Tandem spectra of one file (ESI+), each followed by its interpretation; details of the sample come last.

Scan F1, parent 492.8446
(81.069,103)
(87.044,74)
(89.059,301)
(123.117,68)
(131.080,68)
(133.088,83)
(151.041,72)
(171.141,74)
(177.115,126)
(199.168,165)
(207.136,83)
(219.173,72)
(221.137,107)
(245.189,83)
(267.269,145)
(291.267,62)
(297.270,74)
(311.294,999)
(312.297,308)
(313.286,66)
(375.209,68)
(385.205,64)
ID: Fragments with one fitting formula: 123.117 C9H15+, 89.059 C4H9O2+, 87.044 C4H7O2+. Commonly read as 89.059 (polyethylene glycol unit), though other structures fit. No confident formula. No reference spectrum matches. Observed at 7.9 min.

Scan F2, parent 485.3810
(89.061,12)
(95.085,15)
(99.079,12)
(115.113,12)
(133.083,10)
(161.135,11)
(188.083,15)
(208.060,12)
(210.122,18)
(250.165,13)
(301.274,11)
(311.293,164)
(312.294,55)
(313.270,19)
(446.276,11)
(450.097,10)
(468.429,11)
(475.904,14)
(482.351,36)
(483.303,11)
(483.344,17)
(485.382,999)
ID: Tentative composition C28H53O6+. A better scan would help confirm this. Confidence 0.81. Observed at 7.9 min.
Candidates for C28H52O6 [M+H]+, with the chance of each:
  C=C(C)C(=O)OCCOCCOCCOC(=O)CCCCCCCCCCCCCCCCC (0.15)
  something else (0.85)
Annotated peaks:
  m/z 95.085 C7H11+
  m/z 115.113 C7H15O+
  m/z 301.274 C18H37O3+ (C10H16O3 lost)
  m/z 311.293 C20H39O2+ (C8H14O4 lost)
  m/z 485.382 precursor

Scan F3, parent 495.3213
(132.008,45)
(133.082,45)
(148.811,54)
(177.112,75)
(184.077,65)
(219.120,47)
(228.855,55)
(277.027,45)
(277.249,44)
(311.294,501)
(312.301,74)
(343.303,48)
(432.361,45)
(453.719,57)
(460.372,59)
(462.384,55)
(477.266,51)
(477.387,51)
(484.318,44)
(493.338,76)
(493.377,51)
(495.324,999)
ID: No confident formula. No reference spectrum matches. Observed at 7.9 min.

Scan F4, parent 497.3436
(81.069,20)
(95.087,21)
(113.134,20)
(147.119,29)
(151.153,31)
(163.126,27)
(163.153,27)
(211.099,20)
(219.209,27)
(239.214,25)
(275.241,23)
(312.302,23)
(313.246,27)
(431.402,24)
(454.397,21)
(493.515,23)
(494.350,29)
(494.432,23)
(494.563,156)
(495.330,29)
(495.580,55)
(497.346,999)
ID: Tentative composition C28H49O7+. A better scan would help confirm this. Observed at 8.0 min.

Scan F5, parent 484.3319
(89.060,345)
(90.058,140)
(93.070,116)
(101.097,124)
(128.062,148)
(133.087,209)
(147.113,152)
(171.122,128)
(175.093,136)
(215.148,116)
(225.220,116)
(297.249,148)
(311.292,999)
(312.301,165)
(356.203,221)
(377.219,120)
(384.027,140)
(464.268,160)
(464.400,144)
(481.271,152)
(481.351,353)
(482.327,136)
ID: Fragments with one fitting formula: 147.113 C6H15N2O2+, 101.097 C6H13O+, 93.070 C7H9+, 89.060 C4H9O2+. Commonly read as 89.060 (polyethylene glycol unit), though other structures fit. No confident formula. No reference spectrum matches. Observed at 7.9 min.

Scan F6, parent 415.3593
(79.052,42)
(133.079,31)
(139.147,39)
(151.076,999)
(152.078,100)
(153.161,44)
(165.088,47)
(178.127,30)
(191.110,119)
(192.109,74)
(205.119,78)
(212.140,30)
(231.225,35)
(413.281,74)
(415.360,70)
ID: Composition C28H47O2+; not identified further. A better scan would help confirm this. Confidence 0.91. Observed at 7.8 min.
Candidates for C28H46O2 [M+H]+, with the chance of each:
  CC(=CCCC1(C)CCc2cc(O)c(C)c(C)c2O1)CCCC(C)CCCC(C)C (0.08)
  dehydro-gamma-tocopherol, Cc1c(O)cc2c(c1C)OC(C)(CCCC(C)CCCC(C)CCCC(C)C)C=C2 (0.07)
  CC(=CCCC(C)CCCC1(C)CCc2cc(O)c(C)c(C)c2O1)CCCC(C)C (0.07)
  CC(C)=CCCC(C)CCCC(C)CCCC1(C)CCc2cc(O)c(C)c(C)c2O1 (0.07)
  CC(=CCCC(C)CCCC1(C)CCc2c(C)c(O)cc(C)c2O1)CCCC(C)C (0.05)
  something else (0.66)
Annotated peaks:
  m/z 151.076 C9H11O2+
  m/z 415.360 precursor

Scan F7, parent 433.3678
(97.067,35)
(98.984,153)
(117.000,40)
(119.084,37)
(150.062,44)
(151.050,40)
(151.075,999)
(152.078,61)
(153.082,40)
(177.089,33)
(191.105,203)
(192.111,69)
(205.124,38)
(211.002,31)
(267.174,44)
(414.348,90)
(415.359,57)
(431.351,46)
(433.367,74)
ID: Tentative composition C28H49O3+. Confidence 0.83. Observed at 7.9 min.
Candidates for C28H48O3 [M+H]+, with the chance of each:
  13'-Hydroxy-gamma-tocopherol, Cc1c(O)cc2c(c1C)OC(C)(CCCC(C)CCCC(C)CCCC(C)CO)CC2 (0.16)
  CCCCCCCCCCCCCCC(C)OCC(C)CC(=O)c1ccc(CO)cc1 (0.03)
  something else (0.81)
Annotated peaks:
  m/z 151.075 C9H11O2+
  m/z 415.359 C28H47O2+ (H2O lost)
  m/z 433.367 precursor

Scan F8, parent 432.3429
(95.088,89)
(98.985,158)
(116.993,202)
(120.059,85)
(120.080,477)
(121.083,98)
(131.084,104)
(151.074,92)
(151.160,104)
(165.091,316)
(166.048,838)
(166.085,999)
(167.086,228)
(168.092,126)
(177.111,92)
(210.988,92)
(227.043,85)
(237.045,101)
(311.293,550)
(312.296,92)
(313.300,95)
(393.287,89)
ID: Fragments with one fitting formula: 120.080 C8H10N+. Commonly read as 120.080 (phenylalanine immonium), though other structures fit. No confident formula. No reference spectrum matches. Observed at 8.0 min.

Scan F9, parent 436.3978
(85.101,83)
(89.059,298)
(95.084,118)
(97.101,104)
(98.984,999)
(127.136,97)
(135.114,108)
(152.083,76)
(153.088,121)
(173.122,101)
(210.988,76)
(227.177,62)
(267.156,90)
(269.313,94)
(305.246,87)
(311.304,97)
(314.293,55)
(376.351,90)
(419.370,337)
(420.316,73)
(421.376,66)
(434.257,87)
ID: Tentative composition C24H54NO5+. A better scan would help confirm this. Some main peaks are unassigned, so the spectrum may be mixed. Observed at 8.0 min.

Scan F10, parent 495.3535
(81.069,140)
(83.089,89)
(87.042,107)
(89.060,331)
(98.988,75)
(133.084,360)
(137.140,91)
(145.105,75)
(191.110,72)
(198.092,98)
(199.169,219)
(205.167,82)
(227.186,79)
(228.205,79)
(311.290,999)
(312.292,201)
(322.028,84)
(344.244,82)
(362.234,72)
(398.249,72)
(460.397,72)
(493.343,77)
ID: Tentative composition C24H52N2O6P+. A better scan would help confirm this. Observed at 7.9 min.

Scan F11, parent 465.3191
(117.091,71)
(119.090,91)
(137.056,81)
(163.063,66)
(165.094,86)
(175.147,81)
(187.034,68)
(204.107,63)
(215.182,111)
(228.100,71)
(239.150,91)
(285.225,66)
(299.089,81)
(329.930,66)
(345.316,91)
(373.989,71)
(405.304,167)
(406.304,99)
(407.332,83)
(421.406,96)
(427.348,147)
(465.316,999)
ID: Tentative composition C25H46NaO6+. A better scan would help confirm this. Observed at 7.7 min.

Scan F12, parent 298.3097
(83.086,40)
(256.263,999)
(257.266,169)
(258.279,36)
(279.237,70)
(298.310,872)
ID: Ion C19H40NO+, likely [M+H]+ of C19H39NO; structure open. A better scan would help confirm this. Confidence 0.81. Observed at 7.9 min.
Candidates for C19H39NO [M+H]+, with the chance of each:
  Hexadecanoic acid propylamide, CCCCCCCCCCCCCCCC(=O)NCCC (0.14)
  Palmitoylisopropylamide, CCCCCCCCCCCCCCCC(=O)NC(C)C (0.05)
  something else (0.81)
Annotated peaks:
  m/z 83.086 C6H11+
  m/z 256.263 C16H34NO+ (C3H6 lost)
  m/z 298.310 precursor

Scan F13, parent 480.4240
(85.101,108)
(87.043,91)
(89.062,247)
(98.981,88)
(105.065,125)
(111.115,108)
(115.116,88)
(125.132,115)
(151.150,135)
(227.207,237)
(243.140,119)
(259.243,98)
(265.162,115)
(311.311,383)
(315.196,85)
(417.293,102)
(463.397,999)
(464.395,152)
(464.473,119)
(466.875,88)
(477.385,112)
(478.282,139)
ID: Composition C26H58NO6+; not identified further. A better scan would help confirm this. Observed at 7.9 min.

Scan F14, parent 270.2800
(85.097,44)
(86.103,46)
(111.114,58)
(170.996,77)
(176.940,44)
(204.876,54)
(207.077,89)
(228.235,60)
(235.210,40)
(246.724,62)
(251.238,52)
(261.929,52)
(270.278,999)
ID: Tentative composition C17H36NO+. A better scan would help confirm this. Observed at 8.0 min.

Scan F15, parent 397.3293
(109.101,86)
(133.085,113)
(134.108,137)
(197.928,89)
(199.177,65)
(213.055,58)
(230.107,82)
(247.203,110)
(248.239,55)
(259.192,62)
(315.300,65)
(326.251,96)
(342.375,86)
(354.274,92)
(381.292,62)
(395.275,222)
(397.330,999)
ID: Tentative composition C22H46NaO4+. Another ion of the same compound would help confirm this. Observed at 8.0 min.

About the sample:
Source: Homo sapiens
MS platform: maXis impact HD
Extract: 90% ethanol-water
Method: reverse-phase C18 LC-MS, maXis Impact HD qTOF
Material: stool (fecal swab)
Data set: American Gut Phase 1 - Metabolomics
